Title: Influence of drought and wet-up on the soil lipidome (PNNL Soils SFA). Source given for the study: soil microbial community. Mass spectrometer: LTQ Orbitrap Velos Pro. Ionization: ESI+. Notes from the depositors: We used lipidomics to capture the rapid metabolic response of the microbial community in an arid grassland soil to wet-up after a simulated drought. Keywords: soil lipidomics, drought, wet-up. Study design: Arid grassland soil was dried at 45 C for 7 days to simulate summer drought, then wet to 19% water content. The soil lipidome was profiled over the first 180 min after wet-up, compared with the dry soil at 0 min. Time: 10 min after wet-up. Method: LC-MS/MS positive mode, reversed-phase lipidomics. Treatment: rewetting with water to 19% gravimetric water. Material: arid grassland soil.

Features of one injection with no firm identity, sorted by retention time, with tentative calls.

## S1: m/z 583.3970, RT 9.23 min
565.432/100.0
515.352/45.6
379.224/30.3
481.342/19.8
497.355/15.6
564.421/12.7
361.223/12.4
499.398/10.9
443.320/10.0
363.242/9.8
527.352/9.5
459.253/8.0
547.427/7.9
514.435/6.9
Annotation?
Ion formula C36H55O6+; adduct and structure open. A better scan would help confirm this. Some main peaks are unassigned, so the spectrum may be mixed.

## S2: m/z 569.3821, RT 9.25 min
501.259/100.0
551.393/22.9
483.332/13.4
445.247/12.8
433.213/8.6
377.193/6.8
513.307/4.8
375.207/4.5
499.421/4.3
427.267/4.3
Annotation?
Ion formula C35H53O6+; adduct and structure open. A better scan would help confirm this. Some main peaks are unassigned, so the spectrum may be mixed.

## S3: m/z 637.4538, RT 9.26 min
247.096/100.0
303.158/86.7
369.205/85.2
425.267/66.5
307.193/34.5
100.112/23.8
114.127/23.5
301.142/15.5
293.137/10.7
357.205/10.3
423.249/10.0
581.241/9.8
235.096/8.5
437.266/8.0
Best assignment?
Formula candidates: C39H61N2O5+ (score 0.14, explains 93%). Low-mass fragments fit 114.127 C7H16N+, 100.112 C6H14N+.

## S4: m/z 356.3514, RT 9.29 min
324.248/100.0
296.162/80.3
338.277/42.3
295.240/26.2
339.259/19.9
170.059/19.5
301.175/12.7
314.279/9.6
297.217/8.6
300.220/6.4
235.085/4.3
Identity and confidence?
Tentative composition C22H46NO2+. Some main peaks are unassigned, so the spectrum may be mixed.

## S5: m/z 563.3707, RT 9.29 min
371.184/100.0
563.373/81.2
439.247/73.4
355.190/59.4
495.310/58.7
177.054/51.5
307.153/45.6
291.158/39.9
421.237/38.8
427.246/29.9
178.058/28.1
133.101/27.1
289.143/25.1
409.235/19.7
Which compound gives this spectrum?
Tentative composition C36H51O5+. Confidence 0.53.
Assigned peaks: 133.101 C10H13+; 177.054 C10H9O3+; 289.143 C17H21O4+; 291.158 C17H23O4+; 307.153 C17H23O5+; 355.190 C22H27O4+; 371.184 C22H27O5+; 409.235 C26H33O4+; 421.237 C27H33O4+; 427.246 C26H35O5+; 439.247 C27H35O5+; 495.310 C31H43O5+ loss of C5H8; 563.373 precursor

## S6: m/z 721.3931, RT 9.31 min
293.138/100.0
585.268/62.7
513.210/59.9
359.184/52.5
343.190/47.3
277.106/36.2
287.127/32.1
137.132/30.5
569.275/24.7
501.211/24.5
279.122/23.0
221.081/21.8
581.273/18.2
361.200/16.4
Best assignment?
Formula candidates: C42H57O10+ (score 0.32, explains 100%); C30H61N2O17+ (score 0.10, explains 95%). Low-mass fragments fit 137.132 C10H17+.

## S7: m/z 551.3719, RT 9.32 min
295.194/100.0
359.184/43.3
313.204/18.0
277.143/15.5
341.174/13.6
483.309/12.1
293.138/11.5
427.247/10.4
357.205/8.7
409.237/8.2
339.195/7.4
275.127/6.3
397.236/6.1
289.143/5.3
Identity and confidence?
Tentative composition C35H51O5+.

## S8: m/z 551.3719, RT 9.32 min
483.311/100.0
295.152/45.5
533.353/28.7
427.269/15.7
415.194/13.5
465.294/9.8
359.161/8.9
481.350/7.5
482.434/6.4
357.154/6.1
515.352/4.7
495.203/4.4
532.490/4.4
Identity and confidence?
Tentative composition C35H51O5+. A better scan would help confirm this.

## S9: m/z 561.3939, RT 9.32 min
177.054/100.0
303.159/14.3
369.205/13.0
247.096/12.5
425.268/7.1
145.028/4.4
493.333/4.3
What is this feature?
Formula candidates: C37H53O4+ (score 0.16, explains 95%).

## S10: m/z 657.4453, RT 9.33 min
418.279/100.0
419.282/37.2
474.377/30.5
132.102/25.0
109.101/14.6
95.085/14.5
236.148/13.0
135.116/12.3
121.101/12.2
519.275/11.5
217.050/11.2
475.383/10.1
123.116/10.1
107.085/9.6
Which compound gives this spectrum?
Tentative composition C38H61N2O7+. A better scan would help confirm this. Confidence 0.79.
Assigned peaks: 95.085 C7H11+; 107.085 C8H11+; 109.101 C8H13+; 121.101 C9H13+; 123.116 C9H15+; 132.102 C6H14NO2+; 135.116 C10H15+; 236.148 C10H22NO5+; 418.279 C21H40NO7+; 474.377 C26H52NO6+

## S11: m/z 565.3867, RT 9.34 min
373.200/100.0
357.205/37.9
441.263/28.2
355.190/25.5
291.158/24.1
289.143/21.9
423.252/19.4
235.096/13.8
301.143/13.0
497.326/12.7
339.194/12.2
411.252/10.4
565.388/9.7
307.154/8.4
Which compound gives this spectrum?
Tentative composition C36H53O5+. Likely class: Prenol lipids. Confidence 0.88.
Assigned peaks: 235.096 C13H15O4+; 289.143 C17H21O4+; 291.158 C17H23O4+; 301.143 C18H21O4+; 307.154 C17H23O5+; 339.194 C22H27O3+; 355.190 C22H27O4+; 357.205 C22H29O4+; 373.200 C22H29O5+; 411.252 C26H35O4+; 423.252 C27H35O4+; 441.263 C27H37O5+; 497.326 C31H45O5+ loss of C5H8; 565.388 precursor

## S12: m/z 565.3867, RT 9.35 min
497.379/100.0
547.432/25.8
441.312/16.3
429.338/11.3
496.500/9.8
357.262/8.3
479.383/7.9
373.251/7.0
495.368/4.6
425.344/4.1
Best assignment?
Tentative composition C36H53O5+. A better scan would help confirm this.

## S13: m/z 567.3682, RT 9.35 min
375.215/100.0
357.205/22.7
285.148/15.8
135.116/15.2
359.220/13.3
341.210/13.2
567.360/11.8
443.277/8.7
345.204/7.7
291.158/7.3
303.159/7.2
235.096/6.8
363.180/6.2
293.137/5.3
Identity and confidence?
Tentative composition C35H51O6+. A better scan would help confirm this. Confidence 0.74.
Assigned peaks: 135.116 C10H15+; 235.096 C13H15O4+; 285.148 C18H21O3+; 291.158 C17H23O4+; 293.137 C16H21O5+; 303.159 C18H23O4+; 341.210 C22H29O3+; 345.204 C21H29O4+; 357.205 C22H29O4+; 359.220 C22H31O4+; 363.180 C20H27O6+; 375.215 C22H31O5+; 443.277 C27H39O5+; 567.360 precursor

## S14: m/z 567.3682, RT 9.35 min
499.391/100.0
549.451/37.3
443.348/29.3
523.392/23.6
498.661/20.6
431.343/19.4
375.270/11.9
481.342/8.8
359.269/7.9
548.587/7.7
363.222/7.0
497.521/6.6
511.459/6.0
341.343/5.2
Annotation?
Tentative composition C35H51O6+. A better scan would help confirm this. Some main peaks are unassigned, so the spectrum may be mixed.

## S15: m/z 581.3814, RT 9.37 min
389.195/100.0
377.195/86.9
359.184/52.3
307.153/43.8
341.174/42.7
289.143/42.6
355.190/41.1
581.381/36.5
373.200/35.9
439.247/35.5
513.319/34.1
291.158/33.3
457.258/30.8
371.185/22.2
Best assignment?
Tentative composition C36H53O6+. Confidence 0.88.
Assigned peaks: 289.143 C17H21O4+; 291.158 C17H23O4+; 307.153 C17H23O5+; 341.174 C21H25O4+; 355.190 C22H27O4+; 359.184 C21H27O5+; 371.185 C22H27O5+; 373.200 C22H29O5+; 377.195 C21H29O6+; 389.195 C22H29O6+; 439.247 C27H35O5+; 457.258 C27H37O6+; 513.319 C31H45O6+ loss of C5H8; 581.381 precursor

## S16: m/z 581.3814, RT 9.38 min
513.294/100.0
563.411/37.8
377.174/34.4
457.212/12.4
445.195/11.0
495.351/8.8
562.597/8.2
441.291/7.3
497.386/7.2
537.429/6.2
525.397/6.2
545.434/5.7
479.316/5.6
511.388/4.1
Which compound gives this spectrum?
Tentative composition C36H53O6+. A better scan would help confirm this. Some main peaks are unassigned, so the spectrum may be mixed.

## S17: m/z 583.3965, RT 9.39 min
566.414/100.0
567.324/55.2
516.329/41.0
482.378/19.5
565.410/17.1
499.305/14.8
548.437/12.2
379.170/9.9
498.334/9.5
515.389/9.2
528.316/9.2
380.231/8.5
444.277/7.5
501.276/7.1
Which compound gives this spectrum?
Ion formula C36H55O6+; adduct and structure open. A better scan would help confirm this. Some main peaks are unassigned, so the spectrum may be mixed.

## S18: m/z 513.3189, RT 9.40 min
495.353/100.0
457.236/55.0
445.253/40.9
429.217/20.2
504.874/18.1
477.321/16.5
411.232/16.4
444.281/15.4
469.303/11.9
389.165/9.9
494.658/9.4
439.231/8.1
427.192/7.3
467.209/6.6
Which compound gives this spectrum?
Ion formula C31H45O6+; adduct and structure open. A better scan would help confirm this. Some main peaks are unassigned, so the spectrum may be mixed.

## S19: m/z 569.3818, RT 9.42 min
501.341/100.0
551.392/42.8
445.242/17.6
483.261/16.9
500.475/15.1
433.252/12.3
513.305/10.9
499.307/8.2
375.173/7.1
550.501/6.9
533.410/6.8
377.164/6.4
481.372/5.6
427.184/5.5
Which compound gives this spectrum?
Ion formula C35H53O6+; adduct and structure open. A better scan would help confirm this. Some main peaks are unassigned, so the spectrum may be mixed.

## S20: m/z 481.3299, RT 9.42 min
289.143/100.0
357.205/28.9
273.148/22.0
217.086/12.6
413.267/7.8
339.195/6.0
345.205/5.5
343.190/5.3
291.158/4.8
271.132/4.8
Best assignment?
Formula candidates: C31H45O4+ (score 0.84, explains 92%). If right, neutral C31H44O4, [M+H]+. If C31H45O4+: fragments: 413.267 C26H37O4+, 357.205 C22H29O4+, 345.205 C21H29O4+, 343.190 C21H27O4+, 339.195 C22H27O3+, 291.158 C17H23O4+, 289.143 C17H21O4+, 273.148 C17H21O3+, 271.132 C17H19O3+, 217.086 C13H13O3+.

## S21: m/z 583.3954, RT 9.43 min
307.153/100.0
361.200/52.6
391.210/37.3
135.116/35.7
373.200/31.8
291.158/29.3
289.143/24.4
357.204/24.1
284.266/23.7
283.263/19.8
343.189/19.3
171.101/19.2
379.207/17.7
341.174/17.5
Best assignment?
Tentative composition C36H55O6+. Confidence 0.51.
Assigned peaks: 135.116 C10H15+; 171.101 C9H15O3+; 283.263 C18H35O2+; 289.143 C17H21O4+; 291.158 C17H23O4+; 307.153 C17H23O5+; 341.174 C21H25O4+; 343.189 C21H27O4+; 357.204 C22H29O4+; 361.200 C21H29O5+; 373.200 C22H29O5+; 391.210 C22H31O6+

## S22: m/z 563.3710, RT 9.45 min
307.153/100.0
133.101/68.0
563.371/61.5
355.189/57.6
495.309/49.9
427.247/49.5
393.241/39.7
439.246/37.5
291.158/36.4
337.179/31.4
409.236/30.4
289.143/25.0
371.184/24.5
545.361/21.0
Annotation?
Tentative composition C36H51O5+. Confidence 0.53.
Assigned peaks: 133.101 C10H13+; 289.143 C17H21O4+; 291.158 C17H23O4+; 307.153 C17H23O5+; 337.179 C22H25O3+; 355.189 C22H27O4+; 371.184 C22H27O5+; 393.241 C26H33O3+; 409.236 C26H33O4+; 427.247 C26H35O5+; 439.246 C27H35O5+; 495.309 C31H43O5+ loss of C5H8; 545.361 C36H49O4+ loss of H2O; 563.371 precursor

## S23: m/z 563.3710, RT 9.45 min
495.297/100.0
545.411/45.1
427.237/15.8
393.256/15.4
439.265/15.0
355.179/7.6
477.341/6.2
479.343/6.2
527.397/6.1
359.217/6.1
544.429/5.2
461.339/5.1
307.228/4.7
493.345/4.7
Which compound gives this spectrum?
Tentative composition C36H51O5+. Another ion of the same compound would help confirm this. Some main peaks are unassigned, so the spectrum may be mixed.

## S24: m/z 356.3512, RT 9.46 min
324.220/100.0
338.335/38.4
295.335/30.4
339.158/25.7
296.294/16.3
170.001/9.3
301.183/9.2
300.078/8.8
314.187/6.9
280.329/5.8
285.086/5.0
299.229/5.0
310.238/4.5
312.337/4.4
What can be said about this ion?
Tentative composition C22H46NO2+.

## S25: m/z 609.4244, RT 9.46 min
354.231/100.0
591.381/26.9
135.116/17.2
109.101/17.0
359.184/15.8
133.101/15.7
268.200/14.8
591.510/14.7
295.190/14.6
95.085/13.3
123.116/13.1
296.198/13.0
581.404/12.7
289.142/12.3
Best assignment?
Low-mass fragments fit 135.116 C10H15+, 133.101 C10H13+, 123.116 C9H15+, 109.101 C8H13+, 95.085 C7H11+.

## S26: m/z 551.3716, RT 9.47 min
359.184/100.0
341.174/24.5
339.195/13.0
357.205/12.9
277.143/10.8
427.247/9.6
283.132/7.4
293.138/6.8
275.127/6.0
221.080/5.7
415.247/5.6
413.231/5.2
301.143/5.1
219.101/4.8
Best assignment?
C35H51O5+; most likely C35H50O5 as [M+H]+. No structure assigned. Likely class: Prenol lipids. Confidence 0.75.
Assigned peaks: 219.101 C13H15O3+; 221.080 C12H13O4+; 275.127 C16H19O4+; 277.143 C16H21O4+; 283.132 C18H19O3+; 293.138 C16H21O5+; 301.143 C18H21O4+; 339.195 C22H27O3+; 341.174 C21H25O4+; 357.205 C22H29O4+; 359.184 C21H27O5+; 413.231 C25H33O5+; 415.247 C25H35O5+; 427.247 C26H35O5+

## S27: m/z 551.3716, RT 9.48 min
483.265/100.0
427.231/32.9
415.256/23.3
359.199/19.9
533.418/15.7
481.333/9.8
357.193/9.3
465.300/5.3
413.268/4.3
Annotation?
Tentative composition C35H51O5+. A better scan would help confirm this. Some main peaks are unassigned, so the spectrum may be mixed.

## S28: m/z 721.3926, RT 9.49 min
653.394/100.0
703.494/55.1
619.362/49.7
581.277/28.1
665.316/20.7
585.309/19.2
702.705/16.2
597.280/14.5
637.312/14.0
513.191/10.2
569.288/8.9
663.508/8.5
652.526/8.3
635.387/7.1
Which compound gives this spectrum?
Tentative composition C43H53N4O6+. Confidence 0.53.
Assigned peaks: 569.288 C36H41O6+; 581.277 C34H37N4O5+; 585.309 C39H41N2O3+; 597.280 C35H39N3O6+•; 619.362 C39H47N4O3+; 637.312 C38H43N3O6+•; 653.394 C41H53N2O5+ loss of C2N2O

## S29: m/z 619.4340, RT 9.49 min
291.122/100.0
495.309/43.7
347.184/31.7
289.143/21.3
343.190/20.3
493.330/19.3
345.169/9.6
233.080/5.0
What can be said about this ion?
Formula candidates: C40H59O5+ (score 0.64, explains 100%). If right, neutral C40H58O5, [M+H]+. If C40H59O5+: fragment formulas: 495.309 C31H43O5+, 493.330 C32H45O4+, 347.184 C20H27O5+, 345.169 C20H25O5+, 343.190 C21H27O4+, 291.122 C16H19O5+, 289.143 C17H21O4+, 233.080 C13H13O4+.
